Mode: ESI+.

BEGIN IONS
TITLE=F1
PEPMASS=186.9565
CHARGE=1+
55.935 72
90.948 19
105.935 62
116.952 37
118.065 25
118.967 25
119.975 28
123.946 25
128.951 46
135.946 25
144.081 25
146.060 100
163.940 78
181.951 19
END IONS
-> Likely inorganic or metal-containing ion. (p = 0.80). Elutes at 72 s.

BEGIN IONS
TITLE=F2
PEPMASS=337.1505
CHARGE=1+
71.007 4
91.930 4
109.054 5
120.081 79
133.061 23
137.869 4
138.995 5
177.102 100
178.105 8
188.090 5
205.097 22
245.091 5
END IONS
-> Tentatively NCC(=O)NC(Cc1ccccc1)C(=O)NCC(=O)NCC(=O)O or a related isomer (C15H20N4O5, [M+H]+). Likely class: Polypeptides. (p = 0.66). Elutes at 51 s.
Peaks: 245.091 C13H13N2O3+ (C2H8N2O2 lost) | 205.097 C11H13N2O2+ | 177.102 C10H13N2O+ | 133.061 C4H9N2O3+ | 120.081 C8H10N+
Structure candidates for C15H20N4O5 [M+H]+, most likely first: NCC(=O)NC(Cc1ccccc1)C(=O)NCC(=O)NCC(=O)O: 0.66 | something else: 0.34

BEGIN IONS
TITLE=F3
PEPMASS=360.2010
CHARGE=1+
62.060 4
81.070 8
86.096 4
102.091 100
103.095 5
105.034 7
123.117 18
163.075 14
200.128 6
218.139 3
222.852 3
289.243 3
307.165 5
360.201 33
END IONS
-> C17H30NO7+; most likely C17H29NO7 as [M+H]+. No structure assigned. (p = 0.87). Elutes at 84 s.
Peaks: 360.201 C17H30NO7+ precursor | 200.128 C10H18NO3+ | 163.075 C10H11O2+ | 123.117 C9H15+ | 105.034 C7H5O+ | 102.091 C5H12NO+ | 86.096 C5H12N+ | 81.070 C6H9+
Structure candidates for C17H29NO7 [M+H]+, most likely first: CC1(C)CC(OC(=O)CC(CC(=O)O)C(=O)O)CC(C)(C)N1CCO (in silico): 0.13 | something else: 0.87

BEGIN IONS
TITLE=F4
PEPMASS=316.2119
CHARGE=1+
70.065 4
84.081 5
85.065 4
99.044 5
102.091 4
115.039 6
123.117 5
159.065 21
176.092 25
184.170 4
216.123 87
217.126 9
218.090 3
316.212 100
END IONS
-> Tentatively COC(=O)CCC(=O)OCCN1C(C)(C)CC(O)CC1(C)C (C16H29NO5, [M+H]+). (p = 0.64). Elutes at 90 s.
Peaks: 316.212 C16H30NO5+ precursor | 216.123 C10H18NO4+ | 184.170 C11H22NO+ | 176.092 C7H14NO4+ | 159.065 C7H11O4+ | 123.117 C9H15+ | 115.039 C5H7O3+ | 102.091 C5H12NO+ | 99.044 C5H7O2+ | 85.065 C5H9O+ | 84.081 C5H10N+ | 70.065 C4H8N+
Structure candidates for C16H29NO5 [M+H]+, most likely first: COC(=O)CCC(=O)OCCN1C(C)(C)CC(O)CC1(C)C: 0.64 | C=C(CC(=O)OC)OOCCN1C(C)(C)CC(O)CC1(C)C: 0.06 | COC(=O)CCC(=O)OCCN1C(C)(C)CCC(O)C1(C)C: 0.03 | something else: 0.27

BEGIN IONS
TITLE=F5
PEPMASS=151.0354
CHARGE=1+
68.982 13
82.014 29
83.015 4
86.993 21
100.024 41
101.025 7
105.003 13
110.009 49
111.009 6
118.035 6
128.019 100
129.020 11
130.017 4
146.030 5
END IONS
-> Reads as magnesium adduct ion (MgC5H7N2O2+). (p = 0.79). Elutes at 64 s.

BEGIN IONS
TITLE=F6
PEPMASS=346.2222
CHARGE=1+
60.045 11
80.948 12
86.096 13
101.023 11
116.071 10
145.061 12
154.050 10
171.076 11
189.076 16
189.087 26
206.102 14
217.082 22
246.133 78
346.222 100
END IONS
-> C17H32NO6+; most likely C17H31NO6 as [M+H]+. No structure assigned. A better scan would help confirm this. (p = 0.71). Elutes at 48 s.
Peaks: 346.222 C17H32NO6+ precursor | 246.133 C11H20NO5+ | 206.102 C8H16NO5+ | 189.076 C8H13O5+ | 154.050 C7H8NO3+ | 116.071 C5H10NO2+ | 101.023 C4H5O3+ | 86.096 C5H12N+ | 60.045 C2H6NO+
Structure candidates for C17H31NO6 [M+H]+, most likely first: COC(=O)CC(OCCN1C(C)(C)CC(O)CC1(C)C)C(=O)OC: 0.17 | something else: 0.83

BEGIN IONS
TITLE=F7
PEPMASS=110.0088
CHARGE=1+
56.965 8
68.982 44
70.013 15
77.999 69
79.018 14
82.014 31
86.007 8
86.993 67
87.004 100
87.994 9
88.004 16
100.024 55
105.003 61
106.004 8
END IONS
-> Reads as magnesium adduct ion (MgC3H4NO2+). (p = 0.96). Elutes at 76 s.

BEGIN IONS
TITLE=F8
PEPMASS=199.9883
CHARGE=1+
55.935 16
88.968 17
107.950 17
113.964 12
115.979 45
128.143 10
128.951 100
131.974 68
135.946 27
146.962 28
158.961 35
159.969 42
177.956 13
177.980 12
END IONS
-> Likely inorganic or metal-containing ion. (p = 0.80). Elutes at 54 s.

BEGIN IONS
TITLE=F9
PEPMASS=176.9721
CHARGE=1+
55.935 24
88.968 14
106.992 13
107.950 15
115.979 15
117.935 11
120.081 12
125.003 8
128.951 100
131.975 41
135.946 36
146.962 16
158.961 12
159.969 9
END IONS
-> Likely inorganic or metal-containing ion. (p = 0.80). Elutes at 55 s.

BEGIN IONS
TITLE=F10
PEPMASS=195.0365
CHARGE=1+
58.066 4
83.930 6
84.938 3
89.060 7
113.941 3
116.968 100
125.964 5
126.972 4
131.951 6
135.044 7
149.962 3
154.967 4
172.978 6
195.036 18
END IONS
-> Likely inorganic or metal-containing ion. (p = 0.80). Elutes at 56 s.

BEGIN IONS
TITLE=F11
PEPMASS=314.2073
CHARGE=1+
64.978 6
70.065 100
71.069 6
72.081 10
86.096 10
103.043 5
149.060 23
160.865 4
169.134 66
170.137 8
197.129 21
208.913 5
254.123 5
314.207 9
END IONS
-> Likely Pro-Val-Val, CC(C)C(NC(=O)C(NC(=O)C1CCCN1)C(C)C)C(=O)O or a close isomer (C15H27N3O4, [M+H]+). (p = 0.74). Elutes at 78 s.
Peaks: 314.207 C15H28N3O4+ precursor | 197.129 C10H17N2O2+ | 169.134 C9H17N2O+ | 149.060 C9H9O2+ | 86.096 C5H12N+ | 72.081 C4H10N+ | 70.065 C4H8N+
Structure candidates for C15H27N3O4 [M+H]+, most likely first: Pro-Val-Val, CC(C)C(NC(=O)C(NC(=O)C1CCCN1)C(C)C)C(=O)O: 0.74 | something else: 0.26

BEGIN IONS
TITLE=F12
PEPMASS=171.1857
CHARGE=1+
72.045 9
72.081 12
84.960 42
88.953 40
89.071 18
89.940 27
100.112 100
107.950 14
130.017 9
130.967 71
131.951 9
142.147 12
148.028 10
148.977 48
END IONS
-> C10H23N2+; most likely C10H22N2 as [M+H]+. No structure assigned. Some main peaks are unassigned, so the spectrum may be mixed. Elutes at 73 s.

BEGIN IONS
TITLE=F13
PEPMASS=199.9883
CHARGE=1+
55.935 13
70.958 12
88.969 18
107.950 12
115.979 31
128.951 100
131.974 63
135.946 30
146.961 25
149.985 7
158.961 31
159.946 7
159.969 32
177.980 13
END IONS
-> Likely inorganic or metal-containing ion. (p = 0.80). Elutes at 87 s.

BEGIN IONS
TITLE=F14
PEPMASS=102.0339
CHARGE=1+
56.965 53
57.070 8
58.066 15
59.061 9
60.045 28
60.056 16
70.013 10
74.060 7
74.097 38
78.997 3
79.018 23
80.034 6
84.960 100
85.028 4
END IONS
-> Unassigned. Elutes at 82 s.

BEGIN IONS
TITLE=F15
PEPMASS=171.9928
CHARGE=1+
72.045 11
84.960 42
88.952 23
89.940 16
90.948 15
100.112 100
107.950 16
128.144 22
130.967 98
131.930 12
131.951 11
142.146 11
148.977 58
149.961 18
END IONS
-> Likely inorganic or metal-containing ion. (p = 0.80). Elutes at 82 s.

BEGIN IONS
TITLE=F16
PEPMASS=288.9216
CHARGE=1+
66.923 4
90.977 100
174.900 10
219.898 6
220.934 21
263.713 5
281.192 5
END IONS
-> Likely inorganic or metal-containing ion. (p = 0.80). Elutes at 92 s.

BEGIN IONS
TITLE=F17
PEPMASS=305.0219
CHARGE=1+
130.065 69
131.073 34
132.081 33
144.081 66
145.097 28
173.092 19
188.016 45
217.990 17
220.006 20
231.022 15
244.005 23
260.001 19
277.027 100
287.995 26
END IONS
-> Reads as iron adduct ion (FeC12H13N2O4+). (p = 0.71). Elutes at 63 s.

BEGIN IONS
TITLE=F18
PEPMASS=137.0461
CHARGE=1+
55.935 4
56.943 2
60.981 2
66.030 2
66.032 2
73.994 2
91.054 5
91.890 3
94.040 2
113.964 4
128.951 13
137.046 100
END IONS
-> Best ion formula, uncertain: C5H5N4O+. This spectrum alone may not be enough to confirm it. Elutes at 53 s.

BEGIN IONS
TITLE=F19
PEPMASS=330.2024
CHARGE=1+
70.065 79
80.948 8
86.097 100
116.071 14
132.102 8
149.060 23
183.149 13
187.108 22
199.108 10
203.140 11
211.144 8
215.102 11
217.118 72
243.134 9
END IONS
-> Tentatively Ile-Pro-Thr, CCC(C)C(N)C(=O)N1CCCC1C(=O)NC(C(=O)O)C(C)O or a related isomer (C15H27N3O5, [M+H]+). Likely class: Carboxylic acids and derivatives. (p = 0.57). Elutes at 58 s.
Peaks: 243.134 C11H19N2O4+ (C4H9NO lost) | 217.118 C9H17N2O4+ | 215.102 C9H15N2O4+ | 211.144 C11H19N2O2+ | 203.140 C9H19N2O3+ | 199.108 C9H15N2O3+ | 187.108 C8H15N2O3+ | 183.149 C10H19N2O+ | 149.060 C9H9O2+ | 132.102 C6H14NO2+ | 116.071 C5H10NO2+ | 86.097 C5H12N+ | 70.065 C4H8N+
Structure candidates for C15H27N3O5 [M+H]+, most likely first: Ile-Pro-Thr, CCC(C)C(N)C(=O)N1CCCC1C(=O)NC(C(=O)O)C(C)O: 0.57 | Leu-Pro-Thr, CC(C)CC(N)C(=O)N1CCCC1C(=O)NC(C(=O)O)C(C)O: 0.12 | something else: 0.31

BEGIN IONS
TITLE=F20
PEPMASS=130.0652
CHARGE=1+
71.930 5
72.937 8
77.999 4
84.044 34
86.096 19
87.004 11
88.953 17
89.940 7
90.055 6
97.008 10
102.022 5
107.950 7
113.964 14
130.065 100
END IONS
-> Best ion formula, uncertain: C9H8N+. Possibly formed in the source. Elutes at 64 s.

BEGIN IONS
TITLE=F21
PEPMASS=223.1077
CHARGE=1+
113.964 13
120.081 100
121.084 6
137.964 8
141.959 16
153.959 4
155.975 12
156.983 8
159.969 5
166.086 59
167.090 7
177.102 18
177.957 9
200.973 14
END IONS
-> Likely Glycyl-phenylalanine, NCC(=O)NC(Cc1ccccc1)C(=O)O or a close isomer (C11H14N2O3, [M+H]+). Likely class: Carboxylic acids and derivatives. (p = 0.88). Elutes at 55 s.
Peaks: 177.102 C10H13N2O+ (CH2O2 lost) | 166.086 C9H12NO2+ (C2H3NO lost) | 120.081 C8H10N+
Structure candidates for C11H14N2O3 [M+H]+, most likely first: Glycyl-phenylalanine, NCC(=O)NC(Cc1ccccc1)C(=O)O: 0.88 | something else: 0.12

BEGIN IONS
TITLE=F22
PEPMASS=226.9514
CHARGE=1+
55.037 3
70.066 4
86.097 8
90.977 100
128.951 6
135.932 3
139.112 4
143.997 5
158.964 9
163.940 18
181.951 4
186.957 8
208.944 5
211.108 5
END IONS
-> Likely inorganic or metal-containing ion. (p = 0.80). Elutes at 87 s.

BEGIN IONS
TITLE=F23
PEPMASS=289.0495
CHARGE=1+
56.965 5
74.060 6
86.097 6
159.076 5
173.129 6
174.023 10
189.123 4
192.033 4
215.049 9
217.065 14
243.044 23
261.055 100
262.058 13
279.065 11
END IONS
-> Precursor loses CO to 261.055, CH2O2 to 243.044. By mass alone: 159.076 C6H11N2O3+, 86.097 C5H12N+, 74.060 C3H8NO+. Ranked ion formulas (unconfirmed): C10H13N2O6S+ (58% of fragment height). Elutes at 62 s.

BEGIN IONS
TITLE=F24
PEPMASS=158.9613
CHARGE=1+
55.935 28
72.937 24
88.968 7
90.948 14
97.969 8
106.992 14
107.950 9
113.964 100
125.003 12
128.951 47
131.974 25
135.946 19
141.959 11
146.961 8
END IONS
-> Likely inorganic or metal-containing ion. (p = 0.80). Elutes at 81 s.

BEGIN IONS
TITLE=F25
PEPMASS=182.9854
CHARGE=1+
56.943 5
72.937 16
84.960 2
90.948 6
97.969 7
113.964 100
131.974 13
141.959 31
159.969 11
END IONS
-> Likely inorganic or metal-containing ion. (p = 0.80). Elutes at 82 s.

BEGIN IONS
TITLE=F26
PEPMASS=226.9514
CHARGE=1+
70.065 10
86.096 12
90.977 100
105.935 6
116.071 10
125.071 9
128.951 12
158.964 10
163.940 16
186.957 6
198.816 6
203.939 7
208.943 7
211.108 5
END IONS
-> Likely inorganic or metal-containing ion. (p = 0.80). Elutes at 54 s.

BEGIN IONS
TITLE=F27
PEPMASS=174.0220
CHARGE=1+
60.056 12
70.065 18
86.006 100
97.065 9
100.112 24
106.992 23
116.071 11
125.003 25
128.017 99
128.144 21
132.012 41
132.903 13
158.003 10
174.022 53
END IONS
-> C6H8NO3S+; most likely C6H7NO3S as [M+H]+. No structure assigned. (p = 0.72). Elutes at 78 s.
Peaks: 174.022 C6H8NO3S+ precursor | 158.003 C6H6O3S+• | 132.012 C4H6NO2S+ (C2H2O lost) | 128.017 C5H6NOS+ (CH2O2 lost) | 86.006 C3H4NS+ (C3H4O3 lost) | 70.065 C4H8N+
Structure candidates for C6H7NO3S [M+H]+, most likely first: CC(=O)C1=NC(C(=O)O)CS1 (in silico): 0.16 | 7-oxo-4-thia-1-azabicyclo[3.2.0]heptane-2-carboxylic acid, O=C(O)C1CSC2CC(=O)N21: 0.11 | 7-oxo-4-thia-1-azabicyclo[3.2.0]heptane-3-carboxylic acid, O=C(O)C1CN2C(=O)CC2S1: 0.04 | something else: 0.69

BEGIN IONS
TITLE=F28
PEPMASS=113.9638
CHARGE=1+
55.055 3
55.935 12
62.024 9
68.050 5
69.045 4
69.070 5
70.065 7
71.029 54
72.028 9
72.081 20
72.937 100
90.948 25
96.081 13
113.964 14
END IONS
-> Reads as iron adduct ion (FeC2H4NO+). (p = 0.97). Elutes at 81 s.

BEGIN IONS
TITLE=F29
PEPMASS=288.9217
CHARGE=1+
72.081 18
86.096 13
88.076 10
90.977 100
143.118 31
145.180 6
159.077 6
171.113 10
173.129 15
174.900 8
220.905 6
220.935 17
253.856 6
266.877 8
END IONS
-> Likely inorganic or metal-containing ion. (p = 0.80). Elutes at 56 s.

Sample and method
Organism: Mus sp.
MS platform: Q Exactive
Preparation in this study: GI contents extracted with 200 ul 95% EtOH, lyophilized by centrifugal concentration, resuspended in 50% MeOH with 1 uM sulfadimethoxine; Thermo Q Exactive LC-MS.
Material: small intestine lumen contents
Study: Mice GI lumen contents
